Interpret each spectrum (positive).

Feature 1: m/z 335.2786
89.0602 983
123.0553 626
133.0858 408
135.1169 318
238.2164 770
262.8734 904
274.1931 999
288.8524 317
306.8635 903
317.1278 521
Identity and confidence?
Ion formula probably C18H39O5+. Much of the strong signal is not assigned to this ion. Retention time: 12.4 min.

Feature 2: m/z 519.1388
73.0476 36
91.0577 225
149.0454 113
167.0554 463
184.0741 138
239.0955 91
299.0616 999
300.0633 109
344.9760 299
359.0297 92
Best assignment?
Reads as siloxane background ion. (p = 0.95). Retention time: 13.1 min.

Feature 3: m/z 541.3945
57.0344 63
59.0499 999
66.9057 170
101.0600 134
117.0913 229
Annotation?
[M+H]+ of C27H56O10; best candidate, uncertain: PPG (9), CC(O)COC(C)COC(C)COC(C)COC(C)COC(C)COC(C)COC(C)COC(C)CO. Likely class: Organooxygen compounds. (p = 0.70). Retention time: 13.3 min.
Assigned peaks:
- 117.0913 = C6H13O2+
- 101.0600 = C5H9O2+
- 59.0499 = C3H7O+
- 57.0344 = C3H5O+
Ranked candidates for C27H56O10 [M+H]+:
- PPG (9), CC(O)COC(C)COC(C)COC(C)COC(C)COC(C)COC(C)COC(C)COC(C)CO 70%
- not listed 30%

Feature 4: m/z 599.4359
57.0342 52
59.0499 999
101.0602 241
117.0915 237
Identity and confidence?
[M+H]+ of C30H62O11; a weak lead is CC(O)COC(C)COC(C)COC(C)COC(C)COCC(C)OCC(C)OCC(C)OCC(C)OCC(C)O or something close to it. (p = 0.52). Retention time: 12.7 min.
Assigned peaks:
- 117.0915 = C6H13O2+
- 101.0602 = C5H9O2+
- 59.0499 = C3H7O+
- 57.0342 = C3H5O+
Ranked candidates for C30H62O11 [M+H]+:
- PPG (10), CC(O)COC(C)COC(C)COC(C)COC(C)COC(C)COC(C)COC(C)COC(C)COC(C)CO 30%
- CC(O)COC(C)COC(C)COC(C)COC(C)COCC(C)OCC(C)OCC(C)OCC(C)OCC(C)O 13%
- not listed 57%

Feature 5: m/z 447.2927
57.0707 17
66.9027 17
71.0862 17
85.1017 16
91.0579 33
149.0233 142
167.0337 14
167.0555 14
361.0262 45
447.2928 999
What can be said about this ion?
Composition C21H44NaO8+; not identified further. This ion alone may not settle the call. Retention time: 13.4 min.

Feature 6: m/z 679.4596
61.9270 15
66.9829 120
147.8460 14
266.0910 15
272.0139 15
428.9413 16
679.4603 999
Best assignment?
Composition C33H68NaO12+; not identified further. This ion alone may not settle the call. Retention time: 13.1 min.

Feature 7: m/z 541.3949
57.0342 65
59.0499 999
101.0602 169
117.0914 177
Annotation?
[M+H]+ of C27H56O10, probably PPG (9), CC(O)COC(C)COC(C)COC(C)COC(C)COC(C)COC(C)COC(C)COC(C)CO. Likely class: Organooxygen compounds. (p = 0.71). Retention time: 12.7 min.
Assigned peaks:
- 117.0914 = C6H13O2+
- 101.0602 = C5H9O2+
- 59.0499 = C3H7O+
- 57.0342 = C3H5O+
Ranked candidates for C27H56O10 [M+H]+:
- PPG (9), CC(O)COC(C)COC(C)COC(C)COC(C)COC(C)COC(C)COC(C)COC(C)CO 71%
- not listed 29%

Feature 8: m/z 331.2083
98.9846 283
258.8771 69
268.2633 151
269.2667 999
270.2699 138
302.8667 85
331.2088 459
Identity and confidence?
Composition C15H32NaO6+; not identified further. This ion alone may not settle the call. Much of the strong signal is not assigned to this ion. Retention time: 13.5 min.

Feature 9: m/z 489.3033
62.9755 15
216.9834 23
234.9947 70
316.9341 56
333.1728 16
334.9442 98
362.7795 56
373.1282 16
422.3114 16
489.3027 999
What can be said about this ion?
Composition C23H46NaO9+; not identified further. This ion alone may not settle the call. Retention time: 13.4 min.

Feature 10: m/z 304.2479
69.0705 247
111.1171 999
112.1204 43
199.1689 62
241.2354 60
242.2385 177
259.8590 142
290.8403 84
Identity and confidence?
[M+NH4]+ of C16H30O4; best candidate, uncertain: 2,2,4-Trimethyl-1,3-pentadienol diisobutyrate, CC(C)C(=O)OCC(C)(C)C(OC(=O)C(C)C)C(C)C. (p = 0.69). Retention time: 12.9 min.
Assigned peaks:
- 199.1689 = C12H23O2+
- 111.1171 = C8H15+
- 69.0705 = C5H9+
Ranked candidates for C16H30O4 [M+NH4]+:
- 2,2,4-Trimethyl-1,3-pentadienol diisobutyrate, CC(C)C(=O)OCC(C)(C)C(OC(=O)C(C)C)C(C)C 69%
- (3-butanoyloxy-2,2,4-trimethylpentyl) butanoate, CCCC(=O)OCC(C)(C)C(OC(=O)CCC)C(C)C 5%
- not listed 26%

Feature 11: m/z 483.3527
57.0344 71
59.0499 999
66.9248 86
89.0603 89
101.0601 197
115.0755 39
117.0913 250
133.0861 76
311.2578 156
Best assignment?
[M+H]+ of C24H50O9; probably PPG (8), CC(O)COC(C)COC(C)COC(C)COC(C)COC(C)COC(C)COC(C)CO or a near isomer. Likely class: Organooxygen compounds. (p = 0.80). Retention time: 13.5 min.
Assigned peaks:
- 133.0861 = C6H13O3+
- 117.0913 = C6H13O2+
- 101.0601 = C5H9O2+
- 89.0603 = C4H9O2+
- 59.0499 = C3H7O+
- 57.0344 = C3H5O+
Ranked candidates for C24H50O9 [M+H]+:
- PPG (8), CC(O)COC(C)COC(C)COC(C)COC(C)COC(C)COC(C)COC(C)CO 21%
- CC(O)COC(C)COC(C)COC(C)COCC(C)OCC(C)OCC(C)OCC(C)O 13%
- not listed 66%

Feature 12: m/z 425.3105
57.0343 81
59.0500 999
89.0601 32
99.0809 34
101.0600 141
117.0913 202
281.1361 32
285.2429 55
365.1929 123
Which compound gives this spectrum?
[M+H]+ of C21H44O8, probably PPG (7), CC(O)COC(C)COC(C)COC(C)COC(C)COC(C)COC(C)CO. (p = 0.71). Retention time: 12.9 min.
Assigned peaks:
- 117.0913 = C6H13O2+
- 101.0600 = C5H9O2+
- 59.0500 = C3H7O+
- 57.0343 = C3H5O+
Ranked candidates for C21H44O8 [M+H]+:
- PPG (7), CC(O)COC(C)COC(C)COC(C)COC(C)COC(C)COC(C)CO 71%
- not listed 29%

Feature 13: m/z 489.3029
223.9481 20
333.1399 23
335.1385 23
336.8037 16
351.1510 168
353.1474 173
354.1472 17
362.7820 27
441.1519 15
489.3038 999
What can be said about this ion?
Composition C23H46NaO9+; not identified further. This ion alone may not settle the call. Retention time: 12.6 min.

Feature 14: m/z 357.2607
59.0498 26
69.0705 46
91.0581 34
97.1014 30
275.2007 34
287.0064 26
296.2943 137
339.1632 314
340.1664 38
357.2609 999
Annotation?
Fragments with one fitting formula: 97.1014 C7H13+, 69.0705 C5H9+, 59.0498 C3H7O+. No formula scored well. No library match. Retention time: 13.6 min.

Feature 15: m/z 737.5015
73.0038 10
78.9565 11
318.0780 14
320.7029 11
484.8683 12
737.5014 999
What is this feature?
Composition C36H74NaO13+; not identified further. This ion alone may not settle the call. Retention time: 12.6 min.

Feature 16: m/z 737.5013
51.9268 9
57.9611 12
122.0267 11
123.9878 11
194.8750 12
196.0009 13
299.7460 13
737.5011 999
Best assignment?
Composition C36H74NaO13+; not identified further. This ion alone may not settle the call. Retention time: 13.0 min.

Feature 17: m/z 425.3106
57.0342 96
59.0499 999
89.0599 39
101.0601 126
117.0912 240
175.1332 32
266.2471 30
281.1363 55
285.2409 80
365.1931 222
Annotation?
[M+H]+ of C21H44O8, probably PPG (7), CC(O)COC(C)COC(C)COC(C)COC(C)COC(C)COC(C)CO. (p = 0.70). Retention time: 13.3 min.
Assigned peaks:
- 117.0912 = C6H13O2+
- 101.0601 = C5H9O2+
- 59.0499 = C3H7O+
- 57.0342 = C3H5O+
Ranked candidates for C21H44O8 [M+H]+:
- PPG (7), CC(O)COC(C)COC(C)COC(C)COC(C)COC(C)COC(C)CO 70%
- not listed 30%

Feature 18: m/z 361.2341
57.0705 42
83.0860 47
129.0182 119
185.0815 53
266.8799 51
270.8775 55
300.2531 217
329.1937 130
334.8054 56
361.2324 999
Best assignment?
Fragments with one fitting formula: 83.0860 C6H11+, 57.0705 C4H9+. No formula scored well. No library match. Retention time: 13.1 min.

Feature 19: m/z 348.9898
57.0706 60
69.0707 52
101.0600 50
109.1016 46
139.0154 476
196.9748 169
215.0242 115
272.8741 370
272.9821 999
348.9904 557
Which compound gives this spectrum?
[M+Na]+ of C9H18Cl3O4P; probably Tris(1-chloro-2-propyl)phosphate, CC(CCl)OP(=O)(OC(C)CCl)OC(C)CCl or a near isomer. Retention time: 12.6 min.

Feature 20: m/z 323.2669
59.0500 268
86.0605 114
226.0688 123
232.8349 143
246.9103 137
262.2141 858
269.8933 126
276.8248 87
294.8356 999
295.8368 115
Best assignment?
Ion formula probably C17H36N2NaO2+. Much of the strong signal is not assigned to this ion. Retention time: 13.1 min.

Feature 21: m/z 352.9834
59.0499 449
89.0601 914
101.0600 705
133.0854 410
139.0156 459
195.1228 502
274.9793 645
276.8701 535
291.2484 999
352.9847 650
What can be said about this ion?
Fragments with one fitting formula: 101.0600 C5H9O2+, 89.0601 C4H9O2+, 59.0499 C3H7O+. Commonly read as 89.0601 (polyethylene glycol unit), though other structures fit. No formula scored well. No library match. Retention time: 13.0 min.

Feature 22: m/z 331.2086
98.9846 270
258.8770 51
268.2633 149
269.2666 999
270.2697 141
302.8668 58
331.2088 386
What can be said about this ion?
Composition C15H32NaO6+; not identified further. This ion alone may not settle the call. Much of the strong signal is not assigned to this ion. Retention time: 12.7 min.

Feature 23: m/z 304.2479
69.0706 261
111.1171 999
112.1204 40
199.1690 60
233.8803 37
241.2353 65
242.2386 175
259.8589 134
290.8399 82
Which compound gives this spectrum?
[M+NH4]+ of C16H30O4; best candidate, uncertain: 2,2,4-Trimethyl-1,3-pentadienol diisobutyrate, CC(C)C(=O)OCC(C)(C)C(OC(=O)C(C)C)C(C)C. (p = 0.69). Retention time: 13.2 min.
Assigned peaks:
- 199.1690 = C12H23O2+
- 111.1171 = C8H15+
- 69.0706 = C5H9+
Ranked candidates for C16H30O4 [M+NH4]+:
- 2,2,4-Trimethyl-1,3-pentadienol diisobutyrate, CC(C)C(=O)OCC(C)(C)C(OC(=O)C(C)C)C(C)C 69%
- (3-butanoyloxy-2,2,4-trimethylpentyl) butanoate, CCCC(=O)OCC(C)(C)C(OC(=O)CCC)C(C)C 5%
- not listed 26%

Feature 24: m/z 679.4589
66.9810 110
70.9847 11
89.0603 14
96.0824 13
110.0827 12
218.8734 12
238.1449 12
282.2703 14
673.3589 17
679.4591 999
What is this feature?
Composition C33H68NaO12+; not identified further. This ion alone may not settle the call. Retention time: 12.5 min.

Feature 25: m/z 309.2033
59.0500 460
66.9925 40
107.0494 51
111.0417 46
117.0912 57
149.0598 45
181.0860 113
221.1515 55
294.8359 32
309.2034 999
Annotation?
[M+Na]+ of C16H30O4; best candidate, uncertain: 2,2,4-Trimethyl-1,3-pentadienol diisobutyrate, CC(C)C(=O)OCC(C)(C)C(OC(=O)C(C)C)C(C)C. (p = 0.52). Retention time: 13.5 min.
Assigned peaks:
- 309.2034 = C16H30NaO4+ precursor
- 221.1515 = C12H22NaO2+
- 117.0912 = C6H13O2+
- 111.0417 = C4H8NaO2+
- 107.0494 = C7H7O+
- 59.0500 = C3H7O+
Ranked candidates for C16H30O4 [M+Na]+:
- 2,2,4-Trimethyl-1,3-pentadienol diisobutyrate, CC(C)C(=O)OCC(C)(C)C(OC(=O)C(C)C)C(C)C 52%
- not listed 48%

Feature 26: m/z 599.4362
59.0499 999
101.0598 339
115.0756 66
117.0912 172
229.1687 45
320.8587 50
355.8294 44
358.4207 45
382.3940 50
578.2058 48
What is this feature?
[M+H]+ of C30H62O11; a weak lead is CC(O)COC(C)COC(C)COC(C)COC(C)COCC(C)OCC(C)OCC(C)OCC(C)OCC(C)O or something close to it. Likely class: Organooxygen compounds. (p = 0.52). Retention time: 13.4 min.
Assigned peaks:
- 117.0912 = C6H13O2+
- 115.0756 = C6H11O2+
- 101.0598 = C5H9O2+
- 59.0499 = C3H7O+
Ranked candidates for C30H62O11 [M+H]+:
- PPG (10), CC(O)COC(C)COC(C)COC(C)COC(C)COC(C)COC(C)COC(C)COC(C)COC(C)CO 30%
- CC(O)COC(C)COC(C)COC(C)COC(C)COCC(C)OCC(C)OCC(C)OCC(C)OCC(C)O 13%
- not listed 57%

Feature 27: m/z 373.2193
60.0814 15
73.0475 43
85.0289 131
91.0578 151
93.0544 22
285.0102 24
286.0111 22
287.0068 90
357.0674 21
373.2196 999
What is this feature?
Fragments with one fitting formula: 93.0544 C3H9O3+, 85.0289 C4H5O2+, 60.0814 C3H10N+. Commonly read as 85.0289 (the acylcarnitine marker), though other structures fit. No formula scored well. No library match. Retention time: 12.6 min.

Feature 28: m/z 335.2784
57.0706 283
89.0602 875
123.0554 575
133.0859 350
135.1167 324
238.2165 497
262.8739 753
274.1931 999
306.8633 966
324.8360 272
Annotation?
Ion formula probably C18H39O5+. Much of the strong signal is not assigned to this ion. Retention time: 13.3 min.

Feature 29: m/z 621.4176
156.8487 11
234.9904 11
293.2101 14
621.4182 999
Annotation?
Composition C30H62NaO11+; not identified further. This ion alone may not settle the call. Retention time: 12.6 min.

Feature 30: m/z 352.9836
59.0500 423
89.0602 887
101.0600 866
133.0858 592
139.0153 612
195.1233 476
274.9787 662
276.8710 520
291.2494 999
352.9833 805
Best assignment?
Fragments with one fitting formula: 101.0600 C5H9O2+, 89.0602 C4H9O2+. Commonly read as 89.0602 (polyethylene glycol unit), though other structures fit. No formula scored well. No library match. Retention time: 13.4 min.

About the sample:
Source: Bathymodiolus puteoserpentis
Instrument: Q Exactive
Preparation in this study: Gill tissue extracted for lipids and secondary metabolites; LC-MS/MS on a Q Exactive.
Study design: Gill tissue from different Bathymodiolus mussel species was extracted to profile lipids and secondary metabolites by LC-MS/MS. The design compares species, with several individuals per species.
Run details: material: gill tissue
Study: Bathymodiolus comp
